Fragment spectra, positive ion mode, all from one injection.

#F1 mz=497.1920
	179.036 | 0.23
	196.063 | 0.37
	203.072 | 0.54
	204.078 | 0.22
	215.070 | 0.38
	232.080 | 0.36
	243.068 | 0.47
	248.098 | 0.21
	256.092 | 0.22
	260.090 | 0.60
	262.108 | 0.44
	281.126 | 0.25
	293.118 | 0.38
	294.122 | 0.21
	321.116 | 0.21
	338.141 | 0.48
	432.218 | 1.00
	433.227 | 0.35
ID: Tentative composition C25H27F2N6OS+. A better scan would help confirm this. RT = 5.3 min.
Peak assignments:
432.218 C25H27FN5O+ (loss of FNS)
232.080 C13H14NOS+

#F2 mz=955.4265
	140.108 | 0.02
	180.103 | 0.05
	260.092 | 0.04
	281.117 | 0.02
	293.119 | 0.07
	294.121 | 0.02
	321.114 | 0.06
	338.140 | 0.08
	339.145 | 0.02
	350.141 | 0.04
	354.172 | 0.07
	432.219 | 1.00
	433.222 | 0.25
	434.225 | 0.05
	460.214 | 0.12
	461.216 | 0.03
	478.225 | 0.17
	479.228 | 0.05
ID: [2M+H]+ of C28H31NO6; best candidate, uncertain: CCc1cc2c(-c3ccccc3)cc(=O)oc2cc1OC(C)C(=O)NCC1CCC(C(=O)O)CC1. This ion alone may not settle the call. RT = 5.3 min.
Peak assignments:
354.172 C21H24NO4+
338.140 C20H20NO4+
293.119 C19H17O3+
180.103 C10H14NO2+

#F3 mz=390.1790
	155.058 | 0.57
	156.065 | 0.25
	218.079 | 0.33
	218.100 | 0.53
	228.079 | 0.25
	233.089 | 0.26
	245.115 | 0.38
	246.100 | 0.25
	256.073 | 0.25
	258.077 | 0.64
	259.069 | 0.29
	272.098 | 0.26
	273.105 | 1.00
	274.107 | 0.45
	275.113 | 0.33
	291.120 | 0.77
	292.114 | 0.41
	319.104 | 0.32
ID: Likely formula C23H23N3O3 ([M+H]+, ion C23H24N3O3+). Much of the strong signal is not assigned to this ion. RT = 5.1 min

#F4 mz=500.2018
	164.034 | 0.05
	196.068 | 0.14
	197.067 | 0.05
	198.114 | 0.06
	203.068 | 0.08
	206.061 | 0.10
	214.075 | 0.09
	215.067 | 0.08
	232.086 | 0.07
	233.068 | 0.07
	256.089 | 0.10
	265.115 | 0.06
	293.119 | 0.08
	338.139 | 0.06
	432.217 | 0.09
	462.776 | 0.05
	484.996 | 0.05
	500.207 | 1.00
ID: Tentative composition C28H31NNaO6+. This ion alone may not settle the call. RT = 5.3 min.
Peak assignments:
500.207 precursor
215.067 C11H12NaO3+
206.061 C14H8NO+
203.068 C10H12NaO3+
198.114 C10H16NO3+

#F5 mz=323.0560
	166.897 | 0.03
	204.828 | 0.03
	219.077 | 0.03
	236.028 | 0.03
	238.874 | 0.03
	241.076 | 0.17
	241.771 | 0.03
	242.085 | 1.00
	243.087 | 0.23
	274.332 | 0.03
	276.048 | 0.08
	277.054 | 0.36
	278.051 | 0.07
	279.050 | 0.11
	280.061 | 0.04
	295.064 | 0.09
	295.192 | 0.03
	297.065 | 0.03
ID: Tentative composition C18H12ClN2O2+. RT = 5.1 min.
Peak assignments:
295.064 C17H12ClN2O+ (loss of CO)
277.054 C17H10ClN2+ (loss of CH2O2)
241.076 C17H9N2+ (loss of CH3ClO2)

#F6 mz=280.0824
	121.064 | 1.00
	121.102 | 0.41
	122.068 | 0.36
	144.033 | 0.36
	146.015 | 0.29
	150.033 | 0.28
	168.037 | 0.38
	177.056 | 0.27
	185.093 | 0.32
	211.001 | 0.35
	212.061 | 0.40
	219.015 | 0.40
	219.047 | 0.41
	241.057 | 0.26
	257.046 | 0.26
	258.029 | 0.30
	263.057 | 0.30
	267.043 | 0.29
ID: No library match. Formula: undetermined. Mass differences fit NH3 to 263.057. By mass alone: 121.102 C9H13+. RT = 4.9 min

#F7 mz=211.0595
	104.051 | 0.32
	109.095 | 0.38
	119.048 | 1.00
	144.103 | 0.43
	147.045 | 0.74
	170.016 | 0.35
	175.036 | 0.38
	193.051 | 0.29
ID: Likely formula C10H10O5 ([M+H]+, ion C10H11O5+). RT = 3.6 min.
Peak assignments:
193.051 C10H9O4+ (loss of H2O)
147.045 C9H7O2+ (loss of CH2O2 + H2O)
119.048 C8H7O+ (loss of C2H4O4)

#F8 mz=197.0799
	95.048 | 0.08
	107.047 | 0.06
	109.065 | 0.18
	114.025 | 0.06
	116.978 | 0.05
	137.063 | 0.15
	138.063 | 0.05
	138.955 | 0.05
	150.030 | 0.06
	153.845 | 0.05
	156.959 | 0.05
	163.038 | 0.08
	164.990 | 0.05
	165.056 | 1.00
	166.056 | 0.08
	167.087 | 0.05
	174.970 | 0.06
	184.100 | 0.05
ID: Likely formula C10H12O4 ([M+H]+, ion C10H13O4+). Class: Benzene and substituted derivatives. RT = 4.8 min.
Peak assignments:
165.056 C9H9O3+ (loss of CH4O)
163.038 C9H7O3+ (loss of CH6O)
109.065 C7H9O+ (loss of C3H4O3)
95.048 C6H7O+

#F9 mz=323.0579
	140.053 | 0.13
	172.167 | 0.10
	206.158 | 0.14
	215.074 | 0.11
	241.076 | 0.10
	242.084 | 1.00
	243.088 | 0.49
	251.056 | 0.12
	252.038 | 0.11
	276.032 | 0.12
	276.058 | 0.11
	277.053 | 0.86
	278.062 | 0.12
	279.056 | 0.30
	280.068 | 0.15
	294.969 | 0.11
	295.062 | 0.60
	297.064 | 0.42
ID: Likely formula C18H11ClN2O2 ([M+H]+, ion C18H12ClN2O2+). RT = 5.1 min.
Candidates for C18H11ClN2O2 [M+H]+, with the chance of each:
0.14 1-(3-chlorophenyl)-9H-pyrido[3,4-b]indole-3-carboxylic acid, O=C(O)c1cc2c([nH]c3ccccc32)c(-c2cccc(Cl)c2)n1
0.86 other
Peak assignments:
295.062 C17H12ClN2O+ (loss of CO)
277.053 C17H10ClN2+ (loss of CH2O2)
241.076 C17H9N2+ (loss of CH3ClO2)

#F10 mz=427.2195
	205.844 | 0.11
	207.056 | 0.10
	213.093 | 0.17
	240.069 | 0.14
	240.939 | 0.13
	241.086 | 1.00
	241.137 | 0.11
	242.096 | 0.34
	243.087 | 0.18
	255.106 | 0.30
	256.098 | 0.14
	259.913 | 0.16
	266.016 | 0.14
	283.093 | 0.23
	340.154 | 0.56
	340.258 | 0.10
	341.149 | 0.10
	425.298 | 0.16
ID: [M+H]+ of C24H30N2O5; a weak lead is Cc1oc2cc3oc(=O)c(CCC(=O)NCCCN4CCOCC4)c(C)c3cc2c1C or something close to it. Class: Coumarins and derivatives. RT = 4.2 min.
Candidates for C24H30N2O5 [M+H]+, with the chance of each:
0.20 Cc1oc2cc3oc(=O)c(CCC(=O)NCCCN4CCOCC4)c(C)c3cc2c1C
0.16 Cc1coc2c(C)c3oc(=O)c(CCC(=O)NCCCN4CCOCC4)c(C)c3cc12
0.64 other
Peak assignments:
341.149 C19H21N2O4+ (loss of C5H10O)
340.154 C20H22NO4+ (loss of C4H9NO)
256.098 C15H14NO3+
241.086 C15H13O3+
240.069 C14H10NO3+
213.093 C14H13O2+
207.056 C13H7N2O+

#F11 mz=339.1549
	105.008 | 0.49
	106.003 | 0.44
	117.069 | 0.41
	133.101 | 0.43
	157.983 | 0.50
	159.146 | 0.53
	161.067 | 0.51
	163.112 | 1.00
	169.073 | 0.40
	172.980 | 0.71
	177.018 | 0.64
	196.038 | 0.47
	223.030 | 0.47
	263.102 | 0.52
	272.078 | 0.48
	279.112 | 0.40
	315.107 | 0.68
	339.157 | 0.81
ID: Tentative composition C19H24NaO4+. This ion alone may not settle the call. Much of the strong signal is not assigned to this ion. RT = 4.4 min

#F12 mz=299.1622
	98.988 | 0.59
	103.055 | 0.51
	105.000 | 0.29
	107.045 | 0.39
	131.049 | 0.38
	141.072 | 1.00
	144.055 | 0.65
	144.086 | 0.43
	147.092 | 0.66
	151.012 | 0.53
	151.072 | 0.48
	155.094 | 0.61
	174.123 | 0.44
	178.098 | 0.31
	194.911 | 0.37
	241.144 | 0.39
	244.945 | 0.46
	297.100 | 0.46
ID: Tentative composition C19H23O3+. This ion alone may not settle the call. Much of the strong signal is not assigned to this ion. RT = 4.4 min

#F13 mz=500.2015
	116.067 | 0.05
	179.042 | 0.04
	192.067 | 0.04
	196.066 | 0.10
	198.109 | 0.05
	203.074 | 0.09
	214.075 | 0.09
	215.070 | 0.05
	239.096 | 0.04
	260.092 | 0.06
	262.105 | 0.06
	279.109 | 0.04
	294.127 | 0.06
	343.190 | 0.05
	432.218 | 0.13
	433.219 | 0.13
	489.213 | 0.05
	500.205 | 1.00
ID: Tentative composition C28H31NNaO6+. This ion alone may not settle the call. RT = 5.3 min.
Peak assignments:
500.205 precursor
262.105 C12H17NNaO4+
198.109 C8H17NNaO3+
192.067 C10H10NO3+

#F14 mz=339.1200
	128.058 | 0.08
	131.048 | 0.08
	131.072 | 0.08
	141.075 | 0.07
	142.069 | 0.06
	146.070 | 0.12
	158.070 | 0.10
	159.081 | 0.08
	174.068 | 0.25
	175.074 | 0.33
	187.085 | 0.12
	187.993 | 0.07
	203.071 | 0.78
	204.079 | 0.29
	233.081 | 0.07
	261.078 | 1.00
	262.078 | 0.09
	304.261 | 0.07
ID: Likely formula C20H18O5 ([M+H]+, ion C20H19O5+). RT = 5.2 min.
Candidates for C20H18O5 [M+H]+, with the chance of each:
0.20 2-(3-benzyl-4,7-dimethyl-2-oxochromen-5-yl)oxyacetic acid, Cc1cc(OCC(=O)O)c2c(C)c(Cc3ccccc3)c(=O)oc2c1
0.13 Cc1c(Cc2ccccc2)c(=O)oc2c(C)c(OCC(=O)O)ccc12
0.67 other
Peak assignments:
261.078 C14H13O5+ (loss of C6H6)
233.081 C13H13O4+
203.071 C12H11O3+
175.074 C11H11O2+
159.081 C11H11O+
131.072 C6H11O3+

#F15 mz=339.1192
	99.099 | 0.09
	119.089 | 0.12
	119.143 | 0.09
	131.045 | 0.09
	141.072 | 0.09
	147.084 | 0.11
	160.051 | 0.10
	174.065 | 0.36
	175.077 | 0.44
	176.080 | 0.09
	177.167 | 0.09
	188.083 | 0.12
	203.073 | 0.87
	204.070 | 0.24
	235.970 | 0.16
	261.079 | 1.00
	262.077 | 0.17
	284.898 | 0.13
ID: Tentative composition C20H19O5+. A better scan would help confirm this. RT = 5.2 min.
Candidates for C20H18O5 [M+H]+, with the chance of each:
0.13 2-(3-benzyl-4,7-dimethyl-2-oxochromen-5-yl)oxyacetic acid, Cc1cc(OCC(=O)O)c2c(C)c(Cc3ccccc3)c(=O)oc2c1
0.08 Cc1c(Cc2ccccc2)c(=O)oc2c(C)c(OCC(=O)O)ccc12
0.79 other
Peak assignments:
261.079 C14H13O5+ (loss of C6H6)
203.073 C12H11O3+
175.077 C11H11O2+

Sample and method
MS platform: maXis
This injection: run type: standard; material: natural product library compound MLS000728602; method: Bruker maXis qTOF, positive ESI, C18 reversed phase LC-MS/MS
Dataset: NIH Natural Products Library
Accession: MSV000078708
